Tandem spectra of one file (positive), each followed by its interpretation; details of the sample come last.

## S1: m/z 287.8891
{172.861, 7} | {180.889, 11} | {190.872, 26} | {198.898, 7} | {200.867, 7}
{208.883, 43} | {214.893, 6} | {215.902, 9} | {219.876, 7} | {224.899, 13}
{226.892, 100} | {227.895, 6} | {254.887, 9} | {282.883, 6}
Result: Reads as inorganic or metal-containing ion. (p = 0.80). RT 748 s.

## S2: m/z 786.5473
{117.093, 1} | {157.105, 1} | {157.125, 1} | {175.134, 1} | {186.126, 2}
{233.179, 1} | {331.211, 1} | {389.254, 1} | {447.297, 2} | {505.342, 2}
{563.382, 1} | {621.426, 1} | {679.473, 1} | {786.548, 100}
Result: Ion formula probably C44H78NNaO7P+. Another ion of the same compound would help confirm this. (p = 0.75). RT 576 s.
Annotated peaks: 117.093: C6H13O2+; 175.134: C9H19O3+; 186.126: C11H17NNa+; 786.548: C44H78NNaO7P+ precursor

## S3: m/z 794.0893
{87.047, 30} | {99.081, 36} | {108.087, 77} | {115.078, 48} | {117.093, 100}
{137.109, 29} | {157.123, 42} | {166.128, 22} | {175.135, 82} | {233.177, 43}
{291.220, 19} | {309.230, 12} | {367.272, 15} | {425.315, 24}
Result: Low-mass fragments fit 137.109 C8H13N2+, 117.093 C6H13O2+. RT 584 s.

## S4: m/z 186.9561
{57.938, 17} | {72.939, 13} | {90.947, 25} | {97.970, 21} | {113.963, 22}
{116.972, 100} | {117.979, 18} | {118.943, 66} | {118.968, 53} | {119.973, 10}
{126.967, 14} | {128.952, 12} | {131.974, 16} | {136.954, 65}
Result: Reads as inorganic or metal-containing ion. (p = 0.80). RT 747 s.

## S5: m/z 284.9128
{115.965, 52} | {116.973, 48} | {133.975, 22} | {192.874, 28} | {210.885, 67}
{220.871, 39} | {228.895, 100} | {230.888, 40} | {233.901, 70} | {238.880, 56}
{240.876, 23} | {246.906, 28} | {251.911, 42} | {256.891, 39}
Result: Reads as inorganic or metal-containing ion. (p = 0.80). RT 656 s.

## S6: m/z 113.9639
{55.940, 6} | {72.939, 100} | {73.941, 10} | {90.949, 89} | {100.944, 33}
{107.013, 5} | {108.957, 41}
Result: Reads as inorganic or metal-containing ion. (p = 0.80). RT 741 s.

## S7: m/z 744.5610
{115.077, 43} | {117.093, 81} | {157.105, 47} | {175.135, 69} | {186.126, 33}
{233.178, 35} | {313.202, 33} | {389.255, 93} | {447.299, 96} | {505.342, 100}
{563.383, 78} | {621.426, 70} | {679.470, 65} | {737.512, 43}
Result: Ion formula probably C41H79NO8P+. A better scan would help confirm this. RT 563 s.

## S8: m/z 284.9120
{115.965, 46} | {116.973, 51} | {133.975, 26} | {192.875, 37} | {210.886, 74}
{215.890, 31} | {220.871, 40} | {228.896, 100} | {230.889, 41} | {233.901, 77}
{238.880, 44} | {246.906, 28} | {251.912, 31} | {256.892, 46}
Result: Reads as inorganic or metal-containing ion. (p = 0.80). RT 627 s.

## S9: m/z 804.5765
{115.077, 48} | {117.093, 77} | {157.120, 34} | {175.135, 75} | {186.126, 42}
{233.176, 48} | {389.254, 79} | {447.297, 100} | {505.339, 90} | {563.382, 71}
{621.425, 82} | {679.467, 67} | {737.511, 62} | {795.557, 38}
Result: Low-mass fragments fit 117.093 C6H13O2+, 115.077 C6H11O2+. RT 585 s.

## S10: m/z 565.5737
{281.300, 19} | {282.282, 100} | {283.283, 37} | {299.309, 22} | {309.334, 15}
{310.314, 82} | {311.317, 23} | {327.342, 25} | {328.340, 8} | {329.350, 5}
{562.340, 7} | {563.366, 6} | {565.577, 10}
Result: [M+H]+ of C36H72N2O2; a weak lead is N-[2-(hexadecanoylamino)ethyl]octadecanamide, CCCCCCCCCCCCCCCCCC(=O)NCCNC(=O)CCCCCCCCCCCCCCC or something close to it. A better scan would help confirm this. (p = 0.61). RT 585 s.
Annotated peaks: 282.282: C18H36NO+; 299.309: C18H39N2O+; 310.314: C20H40NO+; 329.350: C20H45N2O+
Structure candidates for C36H72N2O2 [M+H]+, most likely first: N-[2-(hexadecanoylamino)ethyl]octadecanamide, CCCCCCCCCCCCCCCCCC(=O)NCCNC(=O)CCCCCCCCCCCCCCC: 61%; something else: 39%

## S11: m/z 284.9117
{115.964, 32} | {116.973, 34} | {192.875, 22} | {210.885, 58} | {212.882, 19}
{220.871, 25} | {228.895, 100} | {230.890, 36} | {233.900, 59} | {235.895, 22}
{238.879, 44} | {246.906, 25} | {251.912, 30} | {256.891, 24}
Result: Reads as inorganic or metal-containing ion. (p = 0.80). RT 689 s.

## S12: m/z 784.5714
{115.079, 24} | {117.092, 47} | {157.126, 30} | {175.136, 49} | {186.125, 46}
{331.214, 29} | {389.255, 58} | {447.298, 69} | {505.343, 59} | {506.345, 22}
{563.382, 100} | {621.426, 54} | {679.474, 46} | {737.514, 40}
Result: Ion formula probably C44H83NO6PS+. A better scan would help confirm this. (p = 0.51). RT 576 s.
Annotated peaks: 117.092: C6H13O2+; 389.255: C24H37O2S+
Structure candidates for C44H83NO6PS [M]+, most likely first: arachidonoyl monothiophosphatidylcholine, CCCCCC=CCC=CCC=CCC=CCCCC(=O)SC(COCCCCCCCCCCCCCCCC)COP(=O)(O)OCC[N+](C)(C)C: 27%; something else: 73%

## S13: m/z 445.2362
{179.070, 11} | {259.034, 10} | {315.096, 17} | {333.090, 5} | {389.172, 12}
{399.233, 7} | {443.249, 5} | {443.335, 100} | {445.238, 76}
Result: Ion formula probably C20H39NaO7P+. A better scan would help confirm this. RT 711 s.

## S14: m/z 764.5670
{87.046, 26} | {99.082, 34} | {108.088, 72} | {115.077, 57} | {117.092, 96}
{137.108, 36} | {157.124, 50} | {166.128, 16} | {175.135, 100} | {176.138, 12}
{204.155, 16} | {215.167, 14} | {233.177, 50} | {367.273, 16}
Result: Tentatively the lipid PC O-36:6 (C44H78NO7P, [M+H]+). A better scan would help confirm this. (p = 0.55). RT 574 s.
Annotated peaks: 87.046: C4H7O2+; 99.082: C6H11O+; 115.077: C6H11O2+; 117.092: C6H13O2+; 157.124: C9H17O2+; 175.135: C9H19O3+; 233.177: C12H25O4+

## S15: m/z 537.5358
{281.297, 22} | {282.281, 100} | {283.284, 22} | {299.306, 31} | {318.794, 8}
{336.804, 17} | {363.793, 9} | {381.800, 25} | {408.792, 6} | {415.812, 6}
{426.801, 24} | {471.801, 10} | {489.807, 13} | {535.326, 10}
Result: [M+H]+ of C34H68N2O2; a weak lead is N-[2-(hexadecanoylamino)ethyl]hexadecanamide, CCCCCCCCCCCCCCCC(=O)NCCNC(=O)CCCCCCCCCCCCCCC or something close to it. Class: Fatty Acyls. (p = 0.65). RT 677 s.
Annotated peaks: 281.297: C18H37N2+; 282.281: C18H36NO+; 299.306: C18H39N2O+
Structure candidates for C34H68N2O2 [M+H]+, most likely first: N-[2-(hexadecanoylamino)ethyl]hexadecanamide, CCCCCCCCCCCCCCCC(=O)NCCNC(=O)CCCCCCCCCCCCCCC: 65%; something else: 35%

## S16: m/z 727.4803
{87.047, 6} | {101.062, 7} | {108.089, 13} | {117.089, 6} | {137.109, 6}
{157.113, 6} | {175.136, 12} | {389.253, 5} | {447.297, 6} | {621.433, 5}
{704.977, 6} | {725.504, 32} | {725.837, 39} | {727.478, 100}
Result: Low-mass fragments fit 137.109 C8H13N2+, 101.062 C5H9O2+. RT 579 s.

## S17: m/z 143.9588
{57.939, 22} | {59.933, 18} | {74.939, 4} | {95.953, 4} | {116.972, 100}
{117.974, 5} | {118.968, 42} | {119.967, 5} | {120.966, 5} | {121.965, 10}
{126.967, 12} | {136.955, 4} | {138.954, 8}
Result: Reads as inorganic or metal-containing ion. (p = 0.80). RT 733 s.

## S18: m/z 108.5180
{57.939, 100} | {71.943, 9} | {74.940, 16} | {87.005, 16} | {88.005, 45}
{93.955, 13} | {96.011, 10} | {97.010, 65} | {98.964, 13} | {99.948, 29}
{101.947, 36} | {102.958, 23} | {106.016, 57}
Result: Reads as inorganic or metal-containing ion. A better scan would help confirm this. (p = 0.78). RT 734 s.

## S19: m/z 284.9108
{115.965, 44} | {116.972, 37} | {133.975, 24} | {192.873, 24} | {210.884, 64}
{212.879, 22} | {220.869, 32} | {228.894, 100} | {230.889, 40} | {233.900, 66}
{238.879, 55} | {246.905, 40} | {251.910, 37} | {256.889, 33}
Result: Reads as inorganic or metal-containing ion. (p = 0.80). RT 720 s.

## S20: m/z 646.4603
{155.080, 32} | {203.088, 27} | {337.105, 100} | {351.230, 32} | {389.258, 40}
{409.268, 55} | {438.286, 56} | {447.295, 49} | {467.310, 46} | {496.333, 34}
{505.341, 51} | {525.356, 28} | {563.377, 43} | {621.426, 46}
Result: Unassigned. RT 648 s.

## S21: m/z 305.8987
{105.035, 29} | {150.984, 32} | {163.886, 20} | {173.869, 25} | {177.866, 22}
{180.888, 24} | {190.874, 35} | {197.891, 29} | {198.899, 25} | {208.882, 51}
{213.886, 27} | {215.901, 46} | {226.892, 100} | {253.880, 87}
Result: Reads as inorganic or metal-containing ion. (p = 0.80). RT 743 s.

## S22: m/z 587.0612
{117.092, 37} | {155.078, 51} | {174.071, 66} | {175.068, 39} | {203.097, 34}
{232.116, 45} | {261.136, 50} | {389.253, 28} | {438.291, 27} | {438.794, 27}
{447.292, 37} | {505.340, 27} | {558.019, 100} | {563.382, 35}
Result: Not annotated. RT 615 s.

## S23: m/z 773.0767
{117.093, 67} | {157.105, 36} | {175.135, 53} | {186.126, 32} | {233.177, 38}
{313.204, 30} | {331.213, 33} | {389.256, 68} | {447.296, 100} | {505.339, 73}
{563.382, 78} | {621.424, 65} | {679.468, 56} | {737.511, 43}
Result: Not annotated. RT 575 s.

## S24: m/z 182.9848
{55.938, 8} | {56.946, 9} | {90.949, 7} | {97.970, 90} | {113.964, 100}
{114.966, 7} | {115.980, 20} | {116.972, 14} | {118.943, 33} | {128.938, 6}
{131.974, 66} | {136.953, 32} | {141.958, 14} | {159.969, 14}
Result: Reads as inorganic or metal-containing ion. (p = 0.80). RT 745 s.

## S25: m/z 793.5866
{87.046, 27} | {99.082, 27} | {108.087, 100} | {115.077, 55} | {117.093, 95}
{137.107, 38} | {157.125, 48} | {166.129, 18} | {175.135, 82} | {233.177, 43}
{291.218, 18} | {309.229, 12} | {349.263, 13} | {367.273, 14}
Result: Low-mass fragments fit 87.046 C4H7O2+. RT 587 s.

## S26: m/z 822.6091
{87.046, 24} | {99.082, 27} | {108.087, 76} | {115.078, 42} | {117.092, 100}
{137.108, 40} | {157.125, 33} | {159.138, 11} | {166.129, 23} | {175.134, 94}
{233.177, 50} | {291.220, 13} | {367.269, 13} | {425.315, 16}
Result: Low-mass fragments fit 137.108 C8H13N2+, 99.082 C6H11O+, 87.046 C4H7O2+. RT 601 s.

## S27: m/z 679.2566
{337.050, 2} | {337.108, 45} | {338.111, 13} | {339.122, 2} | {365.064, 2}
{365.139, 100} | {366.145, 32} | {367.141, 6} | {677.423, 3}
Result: Candidate ion formulas, none certain: C33H43O15+ (score 0.24, explains 95%). RT 592 s.

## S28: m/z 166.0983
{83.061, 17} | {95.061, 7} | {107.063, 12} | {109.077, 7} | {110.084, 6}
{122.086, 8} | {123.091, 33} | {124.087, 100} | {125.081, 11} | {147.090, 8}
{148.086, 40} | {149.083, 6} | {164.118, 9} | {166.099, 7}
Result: Likely formula C8H11N3O ([M+H]+, ion C8H12N3O+). (p = 0.86). RT 730 s.
Annotated peaks: 83.061: C4H7N2+ loss of C4H5NO; 95.061: C5H7N2+ loss of C3H5NO; 109.077: C6H9N2+ loss of C2H3NO; 123.091: C7H11N2+ loss of HNCO; 124.087: C6H10N3+ loss of C2H2O; 148.086: C8H10N3+ loss of H2O; 166.099: C8H12N3O+ precursor

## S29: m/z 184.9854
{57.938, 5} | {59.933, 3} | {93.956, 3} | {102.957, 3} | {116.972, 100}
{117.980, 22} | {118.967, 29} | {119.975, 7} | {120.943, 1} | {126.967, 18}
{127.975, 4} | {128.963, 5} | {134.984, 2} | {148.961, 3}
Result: Reads as inorganic or metal-containing ion. (p = 0.80). RT 733 s.

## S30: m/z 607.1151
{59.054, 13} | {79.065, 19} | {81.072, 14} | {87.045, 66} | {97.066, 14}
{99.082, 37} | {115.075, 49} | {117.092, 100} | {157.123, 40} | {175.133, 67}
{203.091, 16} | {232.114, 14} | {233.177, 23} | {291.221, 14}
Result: Low-mass fragments fit 87.045 C4H7O2+. RT 635 s.

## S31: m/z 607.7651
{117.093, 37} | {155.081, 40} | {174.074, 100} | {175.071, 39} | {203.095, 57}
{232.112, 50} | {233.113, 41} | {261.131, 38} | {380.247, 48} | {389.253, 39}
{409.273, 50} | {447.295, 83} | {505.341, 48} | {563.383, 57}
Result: Low-mass fragments fit 117.093 C6H13O2+. RT 627 s.

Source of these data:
Species: Homo sapiens
Instrument: maXis
Preparation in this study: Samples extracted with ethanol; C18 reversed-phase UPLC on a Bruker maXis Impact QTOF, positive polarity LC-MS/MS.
Clinical group: healthy late preterm infant
Material: skin swab
Method: C18 RP-UPLC maXis Impact positive mode
